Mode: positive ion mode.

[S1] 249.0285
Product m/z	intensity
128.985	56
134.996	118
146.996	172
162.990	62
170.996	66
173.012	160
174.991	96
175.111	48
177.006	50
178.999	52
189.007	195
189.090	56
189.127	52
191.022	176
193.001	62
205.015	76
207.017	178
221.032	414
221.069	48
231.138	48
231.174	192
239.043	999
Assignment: Mass differences fit CO to 221.032, C2H2O to 207.017, C2H4O2 to 189.007. Formula: undetermined. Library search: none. Retention 0.8 min.

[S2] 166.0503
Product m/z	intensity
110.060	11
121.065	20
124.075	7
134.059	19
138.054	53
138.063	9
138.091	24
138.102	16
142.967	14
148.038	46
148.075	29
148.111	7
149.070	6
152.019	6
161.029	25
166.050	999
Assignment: Ion formula probably C8H8NO3+. Retention 1.0 min.

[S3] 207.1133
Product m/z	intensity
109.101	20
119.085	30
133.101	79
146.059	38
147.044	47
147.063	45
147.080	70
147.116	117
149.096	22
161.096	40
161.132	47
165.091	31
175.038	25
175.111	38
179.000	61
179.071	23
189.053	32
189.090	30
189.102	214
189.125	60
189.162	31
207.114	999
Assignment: Mass differences fit H2O to 189.102. Candidate ion formulas, none certain: C11H15N2O2+, score 0.75. If C11H15N2O2+: fragments: 189.102 C11H13N2O+, 165.091 C10H13O2+, 149.096 C10H13O+, 147.080 C10H11O+, 147.044 C9H7O2+, 146.059 C9H8NO+, 133.101 C10H13+, 119.085 C9H11+, 109.101 C8H13+. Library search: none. Retention 1.1 min.

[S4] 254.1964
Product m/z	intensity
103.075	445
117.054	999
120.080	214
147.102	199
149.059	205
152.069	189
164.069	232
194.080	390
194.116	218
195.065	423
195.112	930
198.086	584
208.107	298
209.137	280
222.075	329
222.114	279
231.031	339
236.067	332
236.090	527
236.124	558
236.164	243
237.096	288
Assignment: Mass differences fit C2H7N to 209.137. Formula: undetermined. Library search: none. Retention 1.2 min.

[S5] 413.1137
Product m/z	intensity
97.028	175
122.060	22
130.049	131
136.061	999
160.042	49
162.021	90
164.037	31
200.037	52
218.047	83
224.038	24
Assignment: Low-mass fragments fit 136.061 C5H6N5+, 130.049 C5H8NO3+, 97.028 C5H5O2+. Often a marker: 136.061 (protonated adenine); isomers are possible. Formula: undetermined. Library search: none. Retention 1.3 min.

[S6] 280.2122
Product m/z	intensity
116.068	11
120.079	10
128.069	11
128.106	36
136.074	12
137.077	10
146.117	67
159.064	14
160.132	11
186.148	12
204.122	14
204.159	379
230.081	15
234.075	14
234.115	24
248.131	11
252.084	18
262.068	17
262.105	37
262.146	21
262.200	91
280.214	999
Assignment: Mass differences fit H2O to 262.200. Candidate ion formulas, none certain: C13H30NO5+, score 0.87. If right, neutral C13H29NO5, [M+H]+. If C13H30NO5+: peaks explained: 262.200 C13H28NO4+, 204.159 C10H22NO3+, 146.117 C7H16NO2+, 128.106 C7H14NO+. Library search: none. Retention 1.7 min.

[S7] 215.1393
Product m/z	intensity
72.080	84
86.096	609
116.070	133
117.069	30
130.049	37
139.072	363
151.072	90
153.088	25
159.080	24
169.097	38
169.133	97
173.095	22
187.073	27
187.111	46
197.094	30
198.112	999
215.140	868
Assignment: Mass differences fit NH3 to 198.112, C5H7NO3 to 86.096. Low-mass fragments fit 169.133 C9H17N2O+, 116.070 C5H10NO2+, 86.096 C5H12N+, 72.080 C4H10N+. Often a marker: 86.096 (leucine or isoleucine immonium); isomers are possible. Formula: undetermined. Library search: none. Retention 1.8 min.

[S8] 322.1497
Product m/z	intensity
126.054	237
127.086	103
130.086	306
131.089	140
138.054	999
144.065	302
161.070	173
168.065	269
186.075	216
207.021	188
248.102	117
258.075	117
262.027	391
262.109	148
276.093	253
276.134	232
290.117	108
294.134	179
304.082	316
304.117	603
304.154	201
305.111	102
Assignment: Ion formula probably C13H24NO8+. This scan alone may not settle the call. Retention 1.9 min.

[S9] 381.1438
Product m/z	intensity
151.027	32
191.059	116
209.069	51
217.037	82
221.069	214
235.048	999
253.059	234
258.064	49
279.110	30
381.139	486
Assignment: Reads as metal adduct ion. Retention 2.0 min.

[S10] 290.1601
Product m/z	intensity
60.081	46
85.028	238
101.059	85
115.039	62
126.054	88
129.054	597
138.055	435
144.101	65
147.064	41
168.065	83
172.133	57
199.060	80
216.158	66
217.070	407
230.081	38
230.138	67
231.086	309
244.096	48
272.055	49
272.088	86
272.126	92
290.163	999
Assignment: Mass differences fit C3H9N to 231.086, C2H4O2 to 230.138, C2H2O3 to 216.158, C6H10O4 to 144.101. Low-mass fragments fit 172.133 C9H18NO2+, 147.064 C6H11O4+, 144.101 C7H14NO2+, 129.054 C6H9O3+, 126.054 C6H8NO2+, 115.039 C5H7O3+, 101.059 C5H9O2+, 85.028 C4H5O2+, 60.081 C3H10N+. Often a marker: 85.028 (the acylcarnitine marker); isomers are possible. Formula: undetermined. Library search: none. Retention 2.1 min.

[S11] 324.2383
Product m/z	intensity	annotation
85.101	12
102.127	287	C6H16N+
118.031	27
147.058	190
173.092	18
174.095	15
176.037	146
181.046	14
189.069	20
190.073	14
190.144	18	C9H20NO3+
204.159	47	C10H22NO3+
218.175	20	C11H24NO3+
235.057	13
248.185	357	C12H26NO4+ (C3H8O2 lost)
253.067	42
295.078	14
306.098	20
306.135	25
306.170	12
306.227	33	C15H32NO5+ (H2O lost)
324.237	999	C15H34NO6+ precursor
Assignment: Ion formula probably C15H34NO6+. Retention 2.1 min.
Chance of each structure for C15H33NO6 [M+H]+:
- CC(O)COCCN(CCOCC(C)O)CCOCC(C)O (0.11)
- something else (0.89)

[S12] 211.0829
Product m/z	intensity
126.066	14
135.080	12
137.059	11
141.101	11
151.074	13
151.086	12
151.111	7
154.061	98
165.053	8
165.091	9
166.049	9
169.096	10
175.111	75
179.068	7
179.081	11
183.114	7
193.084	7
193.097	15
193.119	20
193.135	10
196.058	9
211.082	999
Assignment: Likely formula C8H10N4O3 ([M+H]+, ion C8H11N4O3+). Retention 2.4 min.

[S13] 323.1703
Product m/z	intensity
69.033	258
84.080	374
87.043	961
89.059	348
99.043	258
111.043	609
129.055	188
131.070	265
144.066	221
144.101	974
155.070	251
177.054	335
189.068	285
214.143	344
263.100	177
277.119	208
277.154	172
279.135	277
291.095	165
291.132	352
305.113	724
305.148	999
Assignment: Low-mass fragments fit 144.101 C7H14NO2+, 131.070 C6H11O3+, 111.043 C6H7O2+, 99.043 C5H7O2+, 89.059 C4H9O2+, 87.043 C4H7O2+, 84.080 C5H10N+, 69.033 C4H5O+. Often a marker: 89.059 (polyethylene glycol unit), 84.080 (lysine or pipecolate immonium); isomers are possible. Formula: undetermined. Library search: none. Retention 2.5 min.

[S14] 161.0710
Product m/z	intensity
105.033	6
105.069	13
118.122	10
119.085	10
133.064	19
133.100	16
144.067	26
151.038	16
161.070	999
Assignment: Likely formula C9H8N2O ([M+H]+, ion C9H9N2O+). Retention 2.8 min.

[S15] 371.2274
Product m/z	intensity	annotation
87.044	30
89.059	886	C4H9O2+
90.062	40
99.044	20
107.070	54	C4H11O3+
130.086	23
133.085	786	C6H13O3+
134.089	51
155.033	160	C7H7O4+
177.112	138	C8H17O4+
181.071	999
182.075	79
223.082	156
224.086	20
247.082	95
Assignment: Composition C16H35O9+; not identified further. Class: Organooxygen compounds. Retention 2.9 min.

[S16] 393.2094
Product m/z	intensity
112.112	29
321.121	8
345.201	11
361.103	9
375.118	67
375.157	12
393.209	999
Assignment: Ion formula probably C16H34NaO9+. This ion alone may not settle the call. Retention 2.9 min.

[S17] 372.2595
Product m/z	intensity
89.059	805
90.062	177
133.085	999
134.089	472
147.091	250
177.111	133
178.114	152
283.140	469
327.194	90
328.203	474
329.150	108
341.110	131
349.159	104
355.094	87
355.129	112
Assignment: Tentatively CCOCCOCCOCCOCCOCCOCCOCCO (C16H34O8, [M+NH4]+). Much of the strong signal is not assigned to this ion. Retention 3.0 min.

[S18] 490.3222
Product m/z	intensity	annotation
87.043	57	C4H7O2+
89.059	541	C4H9O2+
99.043	34
101.059	157	C5H9O2+
107.070	24
130.085	23
133.085	999	C6H13O3+
145.085	284	C7H13O3+
151.096	86	C6H15O4+
163.096	33
177.112	170	C8H17O4+
189.111	66	C9H17O4+
195.122	98	C8H19O5+
205.090	87
207.122	55	C9H19O5+
229.088	33
245.133	36
251.147	44	C11H23O6+
410.113	54
445.262	52	C19H41O11+ (C2H7N lost)
468.462	25
472.121	38
Assignment: Likely formula C21H44O11 ([M+NH4]+, ion C21H48NO11+). Retention 3.2 min.

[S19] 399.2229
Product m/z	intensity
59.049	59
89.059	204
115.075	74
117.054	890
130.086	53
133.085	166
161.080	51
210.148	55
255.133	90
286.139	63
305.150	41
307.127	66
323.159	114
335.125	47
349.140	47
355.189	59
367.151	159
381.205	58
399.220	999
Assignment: Candidate ion formulas, none certain: C17H35O10+, score 0.54. If right, neutral C17H34O10, [M+H]+. If C17H35O10+: assigned ions: 161.080 C7H13O4+, 133.085 C6H13O3+, 117.054 C5H9O3+, 115.075 C6H11O2+, 89.059 C4H9O2+, 59.049 C3H7O+. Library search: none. Retention 3.5 min.

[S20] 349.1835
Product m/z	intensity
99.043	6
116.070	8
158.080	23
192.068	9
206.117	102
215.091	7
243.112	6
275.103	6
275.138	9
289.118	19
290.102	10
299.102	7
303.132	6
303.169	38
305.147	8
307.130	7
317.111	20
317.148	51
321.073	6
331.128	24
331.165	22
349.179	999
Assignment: Low-mass fragments fit 158.080 C7H12NO3+, 116.070 C5H10NO2+. Formula: undetermined. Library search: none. Retention 3.6 min.

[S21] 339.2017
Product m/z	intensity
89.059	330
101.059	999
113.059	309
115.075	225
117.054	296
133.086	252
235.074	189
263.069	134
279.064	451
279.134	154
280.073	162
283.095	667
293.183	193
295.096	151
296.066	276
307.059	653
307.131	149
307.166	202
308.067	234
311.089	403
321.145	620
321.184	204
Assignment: Low-mass fragments fit 133.086 C6H13O3+, 117.054 C5H9O3+, 115.075 C6H11O2+, 113.059 C6H9O2+, 101.059 C5H9O2+, 89.059 C4H9O2+. Often a marker: 133.086 (polyethylene glycol unit), 89.059 (polyethylene glycol unit); isomers are possible. Formula: undetermined. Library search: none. Retention 4.2 min.

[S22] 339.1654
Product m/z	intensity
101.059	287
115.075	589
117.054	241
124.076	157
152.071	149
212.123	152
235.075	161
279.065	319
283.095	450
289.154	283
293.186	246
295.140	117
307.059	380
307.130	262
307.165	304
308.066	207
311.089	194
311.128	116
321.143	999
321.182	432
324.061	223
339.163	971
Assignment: Low-mass fragments fit 117.054 C5H9O3+, 115.075 C6H11O2+, 101.059 C5H9O2+. Formula: undetermined. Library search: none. Retention 4.3 min.

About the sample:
Source given for the study: environmental samples
Instrument: LTQ Orbitrap Elite
Study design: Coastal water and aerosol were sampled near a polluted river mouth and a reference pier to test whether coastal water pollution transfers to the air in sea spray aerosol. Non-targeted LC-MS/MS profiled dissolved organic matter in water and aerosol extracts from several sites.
Extract: PPL solid-phase extraction
Method: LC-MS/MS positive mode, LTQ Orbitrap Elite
Material: seawater or river water
Site: Tijuana River
Setting: river water (Tijuana River)
Latitude and longitude as deposited: 32.55 N, 117.08 W
Dataset: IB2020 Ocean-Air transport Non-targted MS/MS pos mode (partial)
